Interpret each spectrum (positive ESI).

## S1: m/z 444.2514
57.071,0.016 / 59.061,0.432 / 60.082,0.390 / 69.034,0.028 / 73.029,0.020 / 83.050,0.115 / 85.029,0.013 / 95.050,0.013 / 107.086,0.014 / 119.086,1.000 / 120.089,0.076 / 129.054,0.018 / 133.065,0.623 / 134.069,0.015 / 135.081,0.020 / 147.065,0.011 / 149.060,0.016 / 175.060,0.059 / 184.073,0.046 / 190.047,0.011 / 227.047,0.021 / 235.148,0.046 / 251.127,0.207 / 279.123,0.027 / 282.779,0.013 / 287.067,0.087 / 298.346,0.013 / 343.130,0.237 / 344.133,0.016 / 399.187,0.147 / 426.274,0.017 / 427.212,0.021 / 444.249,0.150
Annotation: Fragments with one fitting formula: 133.065 C9H9O+, 119.086 C9H11+, 83.050 C5H7O+. Elutes at 154 s.

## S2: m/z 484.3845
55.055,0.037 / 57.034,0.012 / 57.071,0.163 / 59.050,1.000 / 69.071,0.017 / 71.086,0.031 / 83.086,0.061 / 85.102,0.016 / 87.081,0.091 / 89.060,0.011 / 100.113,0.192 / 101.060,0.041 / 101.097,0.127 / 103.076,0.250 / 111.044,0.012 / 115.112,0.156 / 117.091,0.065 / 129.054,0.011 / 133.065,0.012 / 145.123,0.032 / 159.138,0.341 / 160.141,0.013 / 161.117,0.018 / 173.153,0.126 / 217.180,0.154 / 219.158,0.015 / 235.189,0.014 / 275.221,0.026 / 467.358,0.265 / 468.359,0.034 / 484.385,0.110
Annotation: Tentative composition C24H54NO8+. Elutes at 155 s.
Peak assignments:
- 57.071: C4H9+
- 59.050: C3H7O+
- 83.086: C6H11+
- 87.081: C5H11O+
- 101.060: C5H9O2+
- 101.097: C6H13O+
- 103.076: C5H11O2+
- 115.112: C7H15O+
- 117.091: C6H13O2+
- 159.138: C9H19O2+
- 173.153: C10H21O2+
- 217.180: C12H25O3+
- 467.358: C24H51O8+ (NH3 lost)
- 484.385: C24H54NO8+ precursor

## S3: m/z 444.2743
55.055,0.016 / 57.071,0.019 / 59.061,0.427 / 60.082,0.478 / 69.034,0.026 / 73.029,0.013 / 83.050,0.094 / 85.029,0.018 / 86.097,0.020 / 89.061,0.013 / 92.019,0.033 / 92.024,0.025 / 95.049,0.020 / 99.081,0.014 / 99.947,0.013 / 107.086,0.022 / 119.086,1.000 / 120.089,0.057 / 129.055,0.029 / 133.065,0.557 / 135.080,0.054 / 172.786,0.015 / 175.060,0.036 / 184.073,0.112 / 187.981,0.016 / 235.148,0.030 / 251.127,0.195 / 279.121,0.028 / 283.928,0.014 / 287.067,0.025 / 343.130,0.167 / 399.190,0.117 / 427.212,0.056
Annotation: Fragments with one fitting formula: 133.065 C9H9O+, 119.086 C9H11+, 83.050 C5H7O+. Elutes at 155 s.

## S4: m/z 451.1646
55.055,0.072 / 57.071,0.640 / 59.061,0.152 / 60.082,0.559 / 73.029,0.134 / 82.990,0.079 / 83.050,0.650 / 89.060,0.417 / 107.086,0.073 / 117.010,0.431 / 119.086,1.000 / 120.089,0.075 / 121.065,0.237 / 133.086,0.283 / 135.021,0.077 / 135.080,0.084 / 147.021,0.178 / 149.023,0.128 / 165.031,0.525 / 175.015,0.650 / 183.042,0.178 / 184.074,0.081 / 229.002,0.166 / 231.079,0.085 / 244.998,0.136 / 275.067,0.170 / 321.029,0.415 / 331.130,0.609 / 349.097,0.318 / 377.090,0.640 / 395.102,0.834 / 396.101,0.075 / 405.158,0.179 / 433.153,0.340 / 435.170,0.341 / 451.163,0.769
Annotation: Fragments with one fitting formula: 121.065 C8H9O+, 119.086 C9H11+, 107.086 C8H11+, 89.060 C4H9O2+, 83.050 C5H7O+, 73.029 C3H5O2+. Elutes at 156 s.

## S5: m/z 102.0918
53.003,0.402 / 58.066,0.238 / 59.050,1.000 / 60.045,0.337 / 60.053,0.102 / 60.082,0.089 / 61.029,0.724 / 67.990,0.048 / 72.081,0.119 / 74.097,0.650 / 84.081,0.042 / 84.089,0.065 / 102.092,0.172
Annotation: Tentative composition C5H12NO+. Elutes at 156 s.
Peak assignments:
- 58.066: C3H8N+ (C2H4O lost)
- 59.050: C3H7O+ (C2H5N lost)
- 60.045: C2H6NO+ (C3H6 lost)
- 60.082: C3H10N+ (C2H2O lost)
- 72.081: C4H10N+ (CH2O lost)
- 74.097: C4H12N+ (CO lost)
- 84.081: C5H10N+ (H2O lost)
- 102.092: C5H12NO+ precursor

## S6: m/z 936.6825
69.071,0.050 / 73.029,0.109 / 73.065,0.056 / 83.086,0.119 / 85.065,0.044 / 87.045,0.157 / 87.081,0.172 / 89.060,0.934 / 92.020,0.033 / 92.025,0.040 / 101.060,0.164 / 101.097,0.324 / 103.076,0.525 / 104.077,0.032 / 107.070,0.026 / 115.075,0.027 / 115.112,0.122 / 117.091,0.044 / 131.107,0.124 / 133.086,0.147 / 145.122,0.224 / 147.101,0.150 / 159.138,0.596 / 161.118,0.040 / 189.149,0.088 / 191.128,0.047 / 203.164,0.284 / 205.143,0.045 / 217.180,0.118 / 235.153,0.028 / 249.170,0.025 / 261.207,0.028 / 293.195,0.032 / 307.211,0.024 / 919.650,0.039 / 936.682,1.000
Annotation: Tentative composition C46H98NO17+. This spectrum alone may not be enough to confirm it. Elutes at 156 s.
Candidates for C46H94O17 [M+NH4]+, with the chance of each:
- CCCCCCCCCCOCC(C)OCC(C)OCC(C)OCC(C)OCCOCCOCCOCCOCCOCCOCCOCCOCCOCCOCCOCCO (in silico) 10%
- not listed 90%
Peak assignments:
- 69.071: C5H9+
- 73.029: C3H5O2+
- 73.065: C4H9O+
- 83.086: C6H11+
- 85.065: C5H9O+
- 87.045: C4H7O2+
- 87.081: C5H11O+
- 89.060: C4H9O2+
- 101.060: C5H9O2+
- 101.097: C6H13O+
- 103.076: C5H11O2+
- 115.112: C7H15O+
- 117.091: C6H13O2+
- 131.107: C7H15O2+
- 133.086: C6H13O3+
- 145.122: C8H17O2+
- 147.101: C7H15O3+
- 159.138: C9H19O2+
- 161.118: C8H17O3+
- 189.149: C10H21O3+
- 191.128: C9H19O4+
- 203.164: C11H23O3+
- 205.143: C10H21O4+
- 217.180: C12H25O3+
- 936.682: C46H98NO17+ precursor

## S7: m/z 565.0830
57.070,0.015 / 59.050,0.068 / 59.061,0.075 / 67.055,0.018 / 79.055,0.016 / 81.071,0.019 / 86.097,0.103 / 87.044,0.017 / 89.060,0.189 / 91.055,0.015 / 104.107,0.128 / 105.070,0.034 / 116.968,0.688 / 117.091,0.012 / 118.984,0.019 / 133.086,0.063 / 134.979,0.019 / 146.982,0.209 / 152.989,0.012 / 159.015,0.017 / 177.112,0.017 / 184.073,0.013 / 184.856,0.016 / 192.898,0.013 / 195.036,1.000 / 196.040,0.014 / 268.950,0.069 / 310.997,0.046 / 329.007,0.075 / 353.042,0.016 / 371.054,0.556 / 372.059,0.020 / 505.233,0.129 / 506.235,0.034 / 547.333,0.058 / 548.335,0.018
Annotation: Fragments with one fitting formula: 133.086 C6H13O3+, 104.107 C5H14NO+, 89.060 C4H9O2+, 86.097 C5H12N+. Elutes at 157 s.

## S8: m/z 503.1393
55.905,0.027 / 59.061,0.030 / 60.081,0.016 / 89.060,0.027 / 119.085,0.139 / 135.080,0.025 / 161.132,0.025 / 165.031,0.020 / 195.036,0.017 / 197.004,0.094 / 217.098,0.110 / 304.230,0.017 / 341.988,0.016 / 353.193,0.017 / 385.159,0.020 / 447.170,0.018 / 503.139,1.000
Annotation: Fragments with one fitting formula: 89.060 C4H9O2+, 59.061 C2H7N2+. Elutes at 157 s.

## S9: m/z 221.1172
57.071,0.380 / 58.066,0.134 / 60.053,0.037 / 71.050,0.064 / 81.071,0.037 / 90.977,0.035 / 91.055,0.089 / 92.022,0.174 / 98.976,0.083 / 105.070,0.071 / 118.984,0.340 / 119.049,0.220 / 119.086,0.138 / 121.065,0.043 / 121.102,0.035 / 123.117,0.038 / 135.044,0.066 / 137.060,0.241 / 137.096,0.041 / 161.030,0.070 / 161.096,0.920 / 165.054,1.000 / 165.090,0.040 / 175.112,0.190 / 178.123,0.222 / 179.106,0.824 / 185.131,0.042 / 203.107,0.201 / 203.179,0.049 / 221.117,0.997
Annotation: C13H17O3+; most likely C13H16O3 as [M+H]+. No structure assigned. Elutes at 157 s.
Peak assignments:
- 57.071: C4H9+ (C9H8O3 lost)
- 71.050: C4H7O+ (C9H10O2 lost)
- 91.055: C7H7+ (C6H10O3 lost)
- 105.070: C8H9+ (C5H8O3 lost)
- 119.049: C8H7O+ (C5H10O2 lost)
- 119.086: C9H11+ (C4H6O3 lost)
- 121.065: C8H9O+ (C5H8O2 lost)
- 135.044: C8H7O2+ (C5H10O lost)
- 137.060: C8H9O2+ (C5H8O lost)
- 137.096: C9H13O+ (C4H4O2 lost)
- 161.096: C11H13O+ (C2H4O2 lost)
- 165.054: C9H9O3+ (C4H8 lost)
- 175.112: C12H15O+ (CH2O2 lost)
- 179.106: C11H15O2+ (C2H2O lost)
- 203.107: C13H15O2+ (H2O lost)
- 221.117: C13H17O3+ precursor

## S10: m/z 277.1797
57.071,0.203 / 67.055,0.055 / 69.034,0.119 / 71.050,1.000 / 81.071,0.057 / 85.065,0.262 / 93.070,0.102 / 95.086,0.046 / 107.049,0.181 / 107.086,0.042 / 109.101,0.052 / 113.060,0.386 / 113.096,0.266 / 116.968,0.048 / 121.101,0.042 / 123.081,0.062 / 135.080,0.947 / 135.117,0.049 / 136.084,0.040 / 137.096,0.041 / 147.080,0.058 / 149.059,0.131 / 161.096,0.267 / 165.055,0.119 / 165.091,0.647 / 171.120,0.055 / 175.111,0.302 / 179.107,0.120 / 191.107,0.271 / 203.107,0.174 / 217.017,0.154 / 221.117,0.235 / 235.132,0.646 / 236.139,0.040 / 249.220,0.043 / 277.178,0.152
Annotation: C17H25O3+; most likely C17H24O3 as [M+H]+. No structure assigned. Elutes at 157 s.
Peak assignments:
- 57.071: C4H9+
- 67.055: C5H7+
- 69.034: C4H5O+
- 71.050: C4H7O+
- 81.071: C6H9+ (C11H16O3 lost)
- 85.065: C5H9O+ (C12H16O2 lost)
- 93.070: C7H9+ (C10H16O3 lost)
- 95.086: C7H11+ (C10H14O3 lost)
- 107.049: C7H7O+ (C10H18O2 lost)
- 107.086: C8H11+ (C9H14O3 lost)
- 109.101: C8H13+ (C9H12O3 lost)
- 113.060: C6H9O2+ (C11H16O lost)
- 113.096: C7H13O+ (C10H12O2 lost)
- 121.101: C9H13+ (C8H12O3 lost)
- 123.081: C8H11O+ (C9H14O2 lost)
- 135.080: C9H11O+ (C8H14O2 lost)
- 135.117: C10H15+ (C7H10O3 lost)
- 137.096: C9H13O+ (C8H12O2 lost)
- 147.080: C10H11O+ (C7H14O2 lost)
- 149.059: C9H9O2+ (C8H16O lost)
- 161.096: C11H13O+ (C6H12O2 lost)
- 165.055: C9H9O3+ (C8H16 lost)
- 165.091: C10H13O2+ (C7H12O lost)
- 179.107: C11H15O2+ (C6H10O lost)
- 191.107: C12H15O2+ (C5H10O lost)
- 203.107: C13H15O2+ (C4H10O lost)
- 221.117: C13H17O3+ (C4H8 lost)
- 277.178: C17H25O3+ precursor

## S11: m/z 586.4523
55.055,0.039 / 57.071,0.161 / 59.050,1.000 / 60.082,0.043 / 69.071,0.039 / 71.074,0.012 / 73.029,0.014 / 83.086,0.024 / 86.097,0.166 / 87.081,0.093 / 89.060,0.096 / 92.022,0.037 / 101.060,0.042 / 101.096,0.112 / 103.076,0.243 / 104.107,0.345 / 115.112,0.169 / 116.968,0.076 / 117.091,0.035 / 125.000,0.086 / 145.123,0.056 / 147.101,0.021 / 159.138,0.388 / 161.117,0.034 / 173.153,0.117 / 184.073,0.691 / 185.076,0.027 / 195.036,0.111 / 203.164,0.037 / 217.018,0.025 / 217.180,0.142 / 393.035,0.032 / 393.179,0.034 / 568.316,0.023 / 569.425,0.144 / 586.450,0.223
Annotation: Fragments with one fitting formula: 145.123 C8H17O2+, 115.112 C7H15O+, 104.107 C5H14NO+, 103.076 C5H11O2+, 101.096 C6H13O+, 89.060 C4H9O2+, 87.081 C5H11O+, 86.097 C5H12N+. Elutes at 158 s.

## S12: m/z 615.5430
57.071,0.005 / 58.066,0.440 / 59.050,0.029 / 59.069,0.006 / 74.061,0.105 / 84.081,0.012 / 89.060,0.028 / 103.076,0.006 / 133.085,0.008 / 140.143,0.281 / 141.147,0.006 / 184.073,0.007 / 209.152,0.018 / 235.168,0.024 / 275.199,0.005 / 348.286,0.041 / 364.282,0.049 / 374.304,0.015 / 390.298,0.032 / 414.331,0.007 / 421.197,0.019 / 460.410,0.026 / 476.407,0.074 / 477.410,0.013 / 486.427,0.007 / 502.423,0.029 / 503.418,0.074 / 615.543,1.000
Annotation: Fragments with one fitting formula: 140.143 C9H18N+, 89.060 C4H9O2+, 74.061 C3H8NO+. Elutes at 158 s.

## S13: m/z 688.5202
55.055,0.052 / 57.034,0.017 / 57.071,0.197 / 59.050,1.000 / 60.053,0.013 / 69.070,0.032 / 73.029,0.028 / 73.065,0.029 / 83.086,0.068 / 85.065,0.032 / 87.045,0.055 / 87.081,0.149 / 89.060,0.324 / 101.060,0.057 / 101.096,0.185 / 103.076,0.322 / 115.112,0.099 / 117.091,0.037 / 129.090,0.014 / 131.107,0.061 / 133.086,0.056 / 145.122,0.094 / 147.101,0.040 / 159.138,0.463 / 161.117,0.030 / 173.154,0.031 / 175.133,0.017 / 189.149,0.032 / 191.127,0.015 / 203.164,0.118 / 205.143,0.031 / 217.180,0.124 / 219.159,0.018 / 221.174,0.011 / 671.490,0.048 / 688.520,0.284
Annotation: C34H74NO12+; most likely C34H70O12 as [M+NH4]+. No structure assigned. Likely class: Organooxygen compounds. Elutes at 158 s.
Peak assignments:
- 55.055: C4H7+
- 57.071: C4H9+
- 59.050: C3H7O+
- 83.086: C6H11+
- 87.045: C4H7O2+
- 87.081: C5H11O+
- 89.060: C4H9O2+
- 101.060: C5H9O2+
- 101.096: C6H13O+
- 103.076: C5H11O2+
- 115.112: C7H15O+
- 131.107: C7H15O2+
- 133.086: C6H13O3+
- 145.122: C8H17O2+
- 147.101: C7H15O3+
- 159.138: C9H19O2+
- 203.164: C11H23O3+
- 217.180: C12H25O3+
- 688.520: C34H74NO12+ precursor

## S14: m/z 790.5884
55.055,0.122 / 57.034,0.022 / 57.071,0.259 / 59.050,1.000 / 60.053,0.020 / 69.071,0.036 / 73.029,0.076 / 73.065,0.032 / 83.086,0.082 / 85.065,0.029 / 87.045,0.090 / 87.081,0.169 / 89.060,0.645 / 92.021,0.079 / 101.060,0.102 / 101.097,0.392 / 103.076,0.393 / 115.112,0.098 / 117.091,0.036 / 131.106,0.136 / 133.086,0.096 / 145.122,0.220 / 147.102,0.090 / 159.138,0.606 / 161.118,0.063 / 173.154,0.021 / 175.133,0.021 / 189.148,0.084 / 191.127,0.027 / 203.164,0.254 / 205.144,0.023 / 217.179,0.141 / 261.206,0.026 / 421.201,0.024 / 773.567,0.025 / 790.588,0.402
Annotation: C39H84NO14+; most likely C39H80O14 as [M+NH4]+. No structure assigned. Likely class: Organooxygen compounds. Elutes at 159 s.
Peak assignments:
- 55.055: C4H7+
- 57.071: C4H9+
- 59.050: C3H7O+
- 73.029: C3H5O2+
- 83.086: C6H11+
- 87.045: C4H7O2+
- 87.081: C5H11O+
- 89.060: C4H9O2+
- 101.060: C5H9O2+
- 101.097: C6H13O+
- 103.076: C5H11O2+
- 115.112: C7H15O+
- 131.106: C7H15O2+
- 133.086: C6H13O3+
- 145.122: C8H17O2+
- 147.102: C7H15O3+
- 159.138: C9H19O2+
- 161.118: C8H17O3+
- 189.148: C10H21O3+
- 790.588: C39H84NO14+ precursor

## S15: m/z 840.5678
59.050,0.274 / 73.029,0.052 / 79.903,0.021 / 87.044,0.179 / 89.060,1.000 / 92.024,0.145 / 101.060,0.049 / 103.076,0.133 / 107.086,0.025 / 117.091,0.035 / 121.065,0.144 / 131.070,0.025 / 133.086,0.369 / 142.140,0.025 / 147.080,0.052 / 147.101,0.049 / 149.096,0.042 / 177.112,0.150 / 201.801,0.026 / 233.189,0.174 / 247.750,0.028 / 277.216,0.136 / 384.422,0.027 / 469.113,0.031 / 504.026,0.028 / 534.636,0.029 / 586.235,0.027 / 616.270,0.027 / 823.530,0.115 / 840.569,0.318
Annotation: [M+NH4]+ of C42H78O15; a weak lead is Triton X-100.14, CC(C)(C)CC(C)(C)c1ccc(OCCOCCOCCOCCOCCOCCOCCOCCOCCOCCOCCOCCOCCOCCO)cc1 or something close to it. Elutes at 159 s.
Candidates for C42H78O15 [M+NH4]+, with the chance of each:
- Triton X-100.14, CC(C)(C)CC(C)(C)c1ccc(OCCOCCOCCOCCOCCOCCOCCOCCOCCOCCOCCOCCOCCOCCO)cc1 32%
- CCCCCCCCc1ccc(OCCOCCOCCOCCOCCOCCOCCOCCOCCOCCOCCOCCOCCOCCO)cc1 27%
- not listed 41%
Peak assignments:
- 59.050: C3H7O+
- 73.029: C3H5O2+
- 87.044: C4H7O2+
- 89.060: C4H9O2+
- 101.060: C5H9O2+
- 103.076: C5H11O2+
- 121.065: C8H9O+
- 133.086: C6H13O3+
- 147.080: C10H11O+
- 147.101: C7H15O3+
- 149.096: C10H13O+
- 177.112: C8H17O4+
- 277.216: C18H29O2+
- 840.569: C42H82NO15+ precursor

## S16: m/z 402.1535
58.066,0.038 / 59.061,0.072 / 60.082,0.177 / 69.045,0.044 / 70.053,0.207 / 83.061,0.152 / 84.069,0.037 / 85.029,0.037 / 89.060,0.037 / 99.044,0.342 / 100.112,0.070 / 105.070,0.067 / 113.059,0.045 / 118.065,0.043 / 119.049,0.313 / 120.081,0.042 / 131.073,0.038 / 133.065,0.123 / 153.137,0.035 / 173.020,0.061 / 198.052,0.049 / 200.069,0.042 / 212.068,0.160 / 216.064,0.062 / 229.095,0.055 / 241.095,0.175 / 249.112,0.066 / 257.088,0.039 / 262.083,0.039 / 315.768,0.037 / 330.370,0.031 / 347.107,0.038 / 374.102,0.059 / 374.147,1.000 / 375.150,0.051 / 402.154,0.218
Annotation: Fragments with one fitting formula: 133.065 C9H9O+, 105.070 C8H9+, 100.112 C6H14N+, 99.044 C5H7O2+, 83.061 C4H7N2+. Elutes at 159 s.

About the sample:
Source: Homo sapiens
MS platform: Q-Exactive MS
Study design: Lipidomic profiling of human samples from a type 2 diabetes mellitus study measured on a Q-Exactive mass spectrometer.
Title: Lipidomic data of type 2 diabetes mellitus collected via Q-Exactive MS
